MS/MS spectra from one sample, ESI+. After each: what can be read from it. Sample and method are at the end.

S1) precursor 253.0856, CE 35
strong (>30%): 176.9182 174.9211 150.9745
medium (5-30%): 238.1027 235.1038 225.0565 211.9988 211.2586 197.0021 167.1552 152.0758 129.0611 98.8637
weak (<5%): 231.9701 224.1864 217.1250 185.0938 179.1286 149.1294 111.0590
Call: Tentative composition C16H13O3+. This scan alone may not settle the call. Some main peaks are unassigned, so the spectrum may be mixed. It comes off at 4603 s.

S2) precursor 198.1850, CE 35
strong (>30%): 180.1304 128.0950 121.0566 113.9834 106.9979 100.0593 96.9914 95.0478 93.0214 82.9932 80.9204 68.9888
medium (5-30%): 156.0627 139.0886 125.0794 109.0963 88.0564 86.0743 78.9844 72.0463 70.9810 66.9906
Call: Tentative composition C12H24NO+. This scan alone may not settle the call. Some main peaks are unassigned, so the spectrum may be mixed. It comes off at 4628 s.

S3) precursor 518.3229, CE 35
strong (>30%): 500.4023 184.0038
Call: Tentative composition C26H49NO7P+. This scan alone may not settle the call. Some main peaks are unassigned, so the spectrum may be mixed. It comes off at 4648 s.

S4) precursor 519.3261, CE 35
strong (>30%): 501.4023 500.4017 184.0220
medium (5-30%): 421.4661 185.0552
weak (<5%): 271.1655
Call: Tentative composition C26H49NO7P+. The selected precursor is its M+1 isotope peak. The spectrum may be mixed. It comes off at 4650 s.

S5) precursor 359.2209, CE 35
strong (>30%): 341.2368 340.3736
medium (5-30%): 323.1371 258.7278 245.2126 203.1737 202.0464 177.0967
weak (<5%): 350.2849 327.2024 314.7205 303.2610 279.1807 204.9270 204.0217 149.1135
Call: Tentative composition C22H31O4+. This scan alone may not settle the call. Some main peaks are unassigned, so the spectrum may be mixed. It comes off at 4683 s.

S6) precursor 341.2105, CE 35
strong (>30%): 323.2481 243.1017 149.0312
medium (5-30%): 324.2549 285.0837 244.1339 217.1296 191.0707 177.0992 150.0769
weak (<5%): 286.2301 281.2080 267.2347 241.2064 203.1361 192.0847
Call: Tentative composition C22H29O3+. Some main peaks are unassigned, so the spectrum may be mixed. It comes off at 4691 s.

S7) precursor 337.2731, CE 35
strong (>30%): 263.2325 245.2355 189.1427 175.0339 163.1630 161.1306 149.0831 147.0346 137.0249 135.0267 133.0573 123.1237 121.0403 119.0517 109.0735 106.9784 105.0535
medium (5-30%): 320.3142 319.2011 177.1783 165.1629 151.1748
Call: Tentative composition C21H37O3+. Some main peaks are unassigned, so the spectrum may be mixed. It comes off at 4700 s.

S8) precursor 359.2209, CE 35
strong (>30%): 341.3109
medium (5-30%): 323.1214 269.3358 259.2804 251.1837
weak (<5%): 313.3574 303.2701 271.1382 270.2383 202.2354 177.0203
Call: Tentative composition C22H31O4+. This ion alone may not settle the call. Some main peaks are unassigned, so the spectrum may be mixed. It comes off at 4715 s.

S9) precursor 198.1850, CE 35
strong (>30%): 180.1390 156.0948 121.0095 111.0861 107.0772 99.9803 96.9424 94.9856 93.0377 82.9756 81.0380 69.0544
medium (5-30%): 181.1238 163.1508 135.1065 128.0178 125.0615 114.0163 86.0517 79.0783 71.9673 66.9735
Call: Tentative composition C12H24NO+. Some main peaks are unassigned, so the spectrum may be mixed. It comes off at 4726 s.

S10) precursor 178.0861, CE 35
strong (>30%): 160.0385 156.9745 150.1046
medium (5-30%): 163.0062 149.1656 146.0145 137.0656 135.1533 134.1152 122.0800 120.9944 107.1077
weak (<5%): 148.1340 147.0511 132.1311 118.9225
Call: Tentative composition C10H12NO2+. Some main peaks are unassigned, so the spectrum may be mixed. The spectrum may be mixed. It comes off at 4728 s.

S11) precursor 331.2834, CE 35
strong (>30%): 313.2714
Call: Tentative composition C19H39O4+. It comes off at 4737 s.

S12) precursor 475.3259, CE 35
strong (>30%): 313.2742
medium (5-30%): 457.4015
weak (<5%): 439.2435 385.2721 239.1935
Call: Mass differences fit C6H10O5 to 313.2742. Candidate ion formulas, none certain: C25H47O8+ 0.47. It comes off at 4739 s.

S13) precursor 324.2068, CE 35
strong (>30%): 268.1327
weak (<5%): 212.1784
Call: Tentative composition C20H26N3O+. This scan alone may not settle the call. Some main peaks are unassigned, so the spectrum may be mixed. It comes off at 4749 s.

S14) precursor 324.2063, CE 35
strong (>30%): 268.1697 [C18H22NO+ (C2H4N2 lost)]
weak (<5%): 212.1118
Call: Tentative composition C20H26N3O+. This scan alone may not settle the call. It comes off at 4753 s.

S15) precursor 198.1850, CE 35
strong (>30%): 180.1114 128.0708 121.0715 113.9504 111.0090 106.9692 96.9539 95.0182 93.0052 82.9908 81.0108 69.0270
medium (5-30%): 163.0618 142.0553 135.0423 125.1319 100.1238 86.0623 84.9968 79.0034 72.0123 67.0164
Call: Tentative composition C12H24NO+. Some main peaks are unassigned, so the spectrum may be mixed. It comes off at 4759 s.

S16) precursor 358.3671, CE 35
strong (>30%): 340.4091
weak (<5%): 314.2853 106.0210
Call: Tentative composition C22H48NO2+. This scan alone may not settle the call. Some main peaks are unassigned, so the spectrum may be mixed. It comes off at 4770 s.

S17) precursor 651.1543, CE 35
strong (>30%): 519.1140 [C24H23O13+] 271.0817 [C12H15O7+]
medium (5-30%): 565.2188 433.1342 [C18H25O12+]
weak (<5%): 632.5621 516.2126 475.2659
Call: The ion is C29H31O17+. This scan alone may not settle the call. It comes off at 4778 s.

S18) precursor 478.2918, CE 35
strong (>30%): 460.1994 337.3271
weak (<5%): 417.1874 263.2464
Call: Tentative composition C23H45NO7P+. This scan alone may not settle the call. Some main peaks are unassigned, so the spectrum may be mixed. It comes off at 4786 s.

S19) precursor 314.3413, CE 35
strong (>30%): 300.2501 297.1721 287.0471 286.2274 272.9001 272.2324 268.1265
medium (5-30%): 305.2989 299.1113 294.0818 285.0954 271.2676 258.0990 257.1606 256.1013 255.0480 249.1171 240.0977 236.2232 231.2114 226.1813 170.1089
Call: Tentative composition C20H44NO+. This scan alone may not settle the call. Some main peaks are unassigned, so the spectrum may be mixed. It comes off at 4793 s.

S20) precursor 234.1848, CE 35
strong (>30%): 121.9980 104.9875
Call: Tentative composition C15H24NO+. This scan alone may not settle the call. Some main peaks are unassigned, so the spectrum may be mixed. It comes off at 4813 s.

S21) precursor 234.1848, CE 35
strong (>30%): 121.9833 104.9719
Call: The ion is C15H24NO+. This scan alone may not settle the call. Some main peaks are unassigned, so the spectrum may be mixed. It comes off at 4815 s.

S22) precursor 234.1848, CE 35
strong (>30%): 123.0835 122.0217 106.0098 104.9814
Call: The ion is C15H24NO+. This scan alone may not settle the call. Some main peaks are unassigned, so the spectrum may be mixed. It comes off at 4817 s.

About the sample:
Listed for the study as a whole: Petroselinum crispum, blank sample
MS platform: LTQ-FT (Thermo Fisher Scientific)
Sample metadata: tissue: shoot; cultivar: Paramount; treatment: cultivation shelf grown
Study: LC-MS analysis of parsley
